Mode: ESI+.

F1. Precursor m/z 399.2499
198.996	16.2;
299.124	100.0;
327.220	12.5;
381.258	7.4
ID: Composition C18H40O7P+; not identified further. A better scan would help confirm this. Elutes at 14.5 min.

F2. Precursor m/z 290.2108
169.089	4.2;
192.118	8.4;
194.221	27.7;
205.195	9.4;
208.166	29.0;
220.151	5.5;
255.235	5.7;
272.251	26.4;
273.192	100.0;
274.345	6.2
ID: Ion formula probably C18H28NO2+. Some main peaks are unassigned, so the spectrum may be mixed. Elutes at 14.6 min.

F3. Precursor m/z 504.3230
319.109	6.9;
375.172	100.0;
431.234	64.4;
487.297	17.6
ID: Ion formula probably C29H47NO4P+. Estimated probability 0.59. Elutes at 14.6 min.
Peak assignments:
- 487.297 = C29H44O4P+ (loss of NH3)
- 431.234 = C25H36O4P+ (loss of C4H11N)
- 375.172 = C21H28O4P+
- 319.109 = C17H20O4P+
Possible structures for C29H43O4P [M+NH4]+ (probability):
- CC(C)(C)c1cc2c(c(C(C)(C)C)c1)OP(=O)(O)Oc1c(cc(C(C)(C)C)cc1C(C)(C)C)C2: 0.47
- something else: 0.53

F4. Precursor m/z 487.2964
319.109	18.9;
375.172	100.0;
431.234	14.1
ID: [M+H]+ of C29H43O4P; best candidate, uncertain: CC(C)(C)c1cc2c(c(C(C)(C)C)c1)OP(=O)(O)Oc1c(cc(C(C)(C)C)cc1C(C)(C)C)C2. Class: Organic phosphoric acids and derivatives. Estimated probability 0.54. Elutes at 14.7 min.
Peak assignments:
- 431.234 = C25H36O4P+ (loss of C4H8)
- 375.172 = C21H28O4P+
- 319.109 = C17H20O4P+
Possible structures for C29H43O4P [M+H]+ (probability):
- CC(C)(C)c1cc2c(c(C(C)(C)C)c1)OP(=O)(O)Oc1c(cc(C(C)(C)C)cc1C(C)(C)C)C2: 0.54
- CC(C)(C)c1ccc2c(C(C)(C)C)c1Cc1c(C(C)(C)C)ccc(c1C(C)(C)C)OP(=O)(O)O2: 0.04
- COP1(=O)Oc2c(cc(C(C)(C)C)cc2C(C)(C)C)-c2cc(C(C)(C)C)cc(C(C)(C)C)c2O1: 0.04
- CC(C)(C)c1cc2c(c(C(C)(C)C)c1)Cc1c(cc(C(C)(C)C)cc1C(C)(C)C)OP(=O)(O)O2: 0.04
- something else: 0.34

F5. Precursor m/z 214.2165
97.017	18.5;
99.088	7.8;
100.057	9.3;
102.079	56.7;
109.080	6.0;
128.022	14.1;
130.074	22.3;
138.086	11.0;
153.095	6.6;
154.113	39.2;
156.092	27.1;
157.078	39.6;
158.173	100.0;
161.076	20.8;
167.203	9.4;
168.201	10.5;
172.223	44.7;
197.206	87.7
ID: Ion formula probably C13H28NO+. A better scan would help confirm this. Some main peaks are unassigned, so the spectrum may be mixed. Elutes at 14.8 min.

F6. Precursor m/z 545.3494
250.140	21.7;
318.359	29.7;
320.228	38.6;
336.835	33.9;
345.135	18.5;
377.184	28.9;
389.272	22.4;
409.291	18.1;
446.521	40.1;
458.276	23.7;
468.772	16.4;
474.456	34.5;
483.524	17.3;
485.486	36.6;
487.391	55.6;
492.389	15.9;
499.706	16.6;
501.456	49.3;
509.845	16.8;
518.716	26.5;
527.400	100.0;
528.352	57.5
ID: Ion formula probably C31H50N2O4P+. This ion alone may not settle the call. Some main peaks are unassigned, so the spectrum may be mixed. Elutes at 14.8 min.

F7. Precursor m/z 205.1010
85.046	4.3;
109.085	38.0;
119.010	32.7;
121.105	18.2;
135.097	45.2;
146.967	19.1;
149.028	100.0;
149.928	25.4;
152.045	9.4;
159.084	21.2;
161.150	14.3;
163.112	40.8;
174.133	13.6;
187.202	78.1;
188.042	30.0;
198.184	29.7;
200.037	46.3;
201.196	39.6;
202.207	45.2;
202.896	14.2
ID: No formula scored well. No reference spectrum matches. Elutes at 14.9 min.

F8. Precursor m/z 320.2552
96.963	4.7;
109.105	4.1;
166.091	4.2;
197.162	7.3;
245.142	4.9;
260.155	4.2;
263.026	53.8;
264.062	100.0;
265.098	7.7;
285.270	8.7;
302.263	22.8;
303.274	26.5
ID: Ion formula probably C18H35NNaO2+. This ion alone may not settle the call. Some main peaks are unassigned, so the spectrum may be mixed. Elutes at 15.0 min.

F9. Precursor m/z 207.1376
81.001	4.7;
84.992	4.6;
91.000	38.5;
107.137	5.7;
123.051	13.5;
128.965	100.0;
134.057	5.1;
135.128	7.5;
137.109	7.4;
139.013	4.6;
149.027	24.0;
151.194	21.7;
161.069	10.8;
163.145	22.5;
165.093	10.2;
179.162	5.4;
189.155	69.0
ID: Composition C13H19O2+; not identified further. A better scan would help confirm this. Some main peaks are unassigned, so the spectrum may be mixed. Elutes at 15.0 min.

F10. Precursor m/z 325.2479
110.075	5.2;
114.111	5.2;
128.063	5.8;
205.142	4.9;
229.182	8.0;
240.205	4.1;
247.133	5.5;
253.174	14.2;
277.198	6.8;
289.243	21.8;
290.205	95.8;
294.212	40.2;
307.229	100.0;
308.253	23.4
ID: Ion formula probably C18H33N2O3+. A better scan would help confirm this. Some main peaks are unassigned, so the spectrum may be mixed. Elutes at 15.0 min.

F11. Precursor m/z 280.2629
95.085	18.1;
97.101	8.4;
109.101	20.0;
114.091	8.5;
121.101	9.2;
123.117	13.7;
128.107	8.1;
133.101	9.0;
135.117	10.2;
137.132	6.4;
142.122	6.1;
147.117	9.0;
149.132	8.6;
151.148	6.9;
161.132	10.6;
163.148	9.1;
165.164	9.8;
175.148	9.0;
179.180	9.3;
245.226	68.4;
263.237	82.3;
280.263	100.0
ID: A weak lead: FA 18:2 amide, C18H33NO, [M+H]+. Estimated probability 0.67. Elutes at 15.0 min.
Peak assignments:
- 280.263 = C18H34NO+ precursor
- 263.237 = C18H31O+ (loss of NH3)
- 245.226 = C18H29+ (loss of H2O + NH3)
- 179.180 = C13H23+
- 165.164 = C12H21+
- 163.148 = C12H19+
- 151.148 = C11H19+
- 149.132 = C11H17+
- 147.117 = C11H15+
- 142.122 = C8H16NO+
- 137.132 = C10H17+
- 135.117 = C10H15+
- 133.101 = C10H13+
- 128.107 = C7H14NO+
- 123.117 = C9H15+
- 121.101 = C9H13+
- 114.091 = C6H12NO+
- 109.101 = C8H13+
- 97.101 = C7H13+
- 95.085 = C7H11+

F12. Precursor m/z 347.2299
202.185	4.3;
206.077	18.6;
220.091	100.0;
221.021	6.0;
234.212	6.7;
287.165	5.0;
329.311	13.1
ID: Ion formula probably C18H32N2NaO3+. This ion alone may not settle the call. Some main peaks are unassigned, so the spectrum may be mixed. Elutes at 15.0 min.

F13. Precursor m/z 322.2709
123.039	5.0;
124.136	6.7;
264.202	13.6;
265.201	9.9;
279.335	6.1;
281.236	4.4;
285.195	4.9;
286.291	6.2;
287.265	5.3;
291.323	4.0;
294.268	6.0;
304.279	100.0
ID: Ion formula probably C18H37NNaO2+. This ion alone may not settle the call. Elutes at 15.1 min.

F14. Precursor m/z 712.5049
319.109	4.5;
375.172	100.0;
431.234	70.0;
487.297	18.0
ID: Candidate ion formulas, none certain: C43H71NO5P+, score 0.22. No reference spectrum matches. Elutes at 15.1 min.

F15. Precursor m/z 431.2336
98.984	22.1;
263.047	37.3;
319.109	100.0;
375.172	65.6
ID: Losses from the precursor: C4H8 to 375.172. Candidate ion formulas, none certain: C25H36O4P+, score 0.35. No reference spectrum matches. Elutes at 15.1 min.

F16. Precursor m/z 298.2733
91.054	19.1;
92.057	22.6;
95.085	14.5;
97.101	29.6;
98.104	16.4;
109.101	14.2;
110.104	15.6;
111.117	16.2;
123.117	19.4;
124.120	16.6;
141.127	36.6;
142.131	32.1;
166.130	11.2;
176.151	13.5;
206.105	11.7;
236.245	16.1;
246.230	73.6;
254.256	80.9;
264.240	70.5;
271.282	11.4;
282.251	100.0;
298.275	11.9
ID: Ion formula probably C18H36NO2+. Some main peaks are unassigned, so the spectrum may be mixed. Elutes at 15.2 min.

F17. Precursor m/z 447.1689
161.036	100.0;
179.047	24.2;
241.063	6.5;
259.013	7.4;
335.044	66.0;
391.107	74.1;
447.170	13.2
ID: Losses from the precursor: C4H8 to 391.107. Candidate ion formulas, none certain: C20H33O7P2+, score 0.41; C25H29NaO4P+, score 0.09. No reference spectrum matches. Elutes at 15.2 min.

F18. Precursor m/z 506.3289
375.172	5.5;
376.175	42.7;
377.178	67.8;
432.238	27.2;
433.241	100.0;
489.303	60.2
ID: Losses from the precursor: NH3 to 489.303. Candidate ion formulas, none certain: C29H48NO4S+, score 0.52; C32H45ClN3+, score 0.12; C23H49NNaO9+, score 0.10. Under C29H48NO4S+: assigned ions: 489.303 C29H45O4S+, 433.241 C25H37O4S+, 377.178 C21H29O4S+. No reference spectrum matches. Elutes at 15.4 min.

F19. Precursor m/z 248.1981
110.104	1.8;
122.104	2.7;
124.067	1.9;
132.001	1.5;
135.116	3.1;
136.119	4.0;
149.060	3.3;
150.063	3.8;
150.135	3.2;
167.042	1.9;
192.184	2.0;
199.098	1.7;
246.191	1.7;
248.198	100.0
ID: Composition C14H27NNaO+; not identified further. This ion alone may not settle the call. Elutes at 15.5 min.

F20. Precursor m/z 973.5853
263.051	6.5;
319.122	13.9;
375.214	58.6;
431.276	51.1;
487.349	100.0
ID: Ion formula probably C58H87O8P2+. A better scan would help confirm this. Estimated probability 0.82. Elutes at 15.6 min.
Peak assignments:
- 319.122 = C14H25O4P2+
Possible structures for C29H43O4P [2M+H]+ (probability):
- CC(C)(C)c1cc2c(c(C(C)(C)C)c1)OP(=O)(O)Oc1c(cc(C(C)(C)C)cc1C(C)(C)C)C2: 0.30
- something else: 0.70

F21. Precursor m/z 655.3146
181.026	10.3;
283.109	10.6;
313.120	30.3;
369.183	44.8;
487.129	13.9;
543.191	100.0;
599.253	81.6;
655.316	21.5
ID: Losses from the precursor: C4H8 to 599.253. Candidate ion formulas, none certain: C33H53O9P2+, score 0.29. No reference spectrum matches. Elutes at 15.6 min.

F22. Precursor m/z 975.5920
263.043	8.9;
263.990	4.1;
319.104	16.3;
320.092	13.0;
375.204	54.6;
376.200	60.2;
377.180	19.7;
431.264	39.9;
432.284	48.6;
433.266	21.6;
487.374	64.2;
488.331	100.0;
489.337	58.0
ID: Ion formula probably C58H87O8P2+. The selected precursor is its M+2 isotope peak. Elutes at 15.7 min.

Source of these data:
Sample origin: Homo sapiens
Instrument: LTQ Orbitrap Velos
Study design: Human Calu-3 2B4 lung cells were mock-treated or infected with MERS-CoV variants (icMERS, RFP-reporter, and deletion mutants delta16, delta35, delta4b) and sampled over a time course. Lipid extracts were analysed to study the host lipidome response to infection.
Sample: time: 18 hours; material: Calu-3 2B4 cells; treatment: MERS-CoV delta4b mutant infection; method: lipidomics, positive mode
Data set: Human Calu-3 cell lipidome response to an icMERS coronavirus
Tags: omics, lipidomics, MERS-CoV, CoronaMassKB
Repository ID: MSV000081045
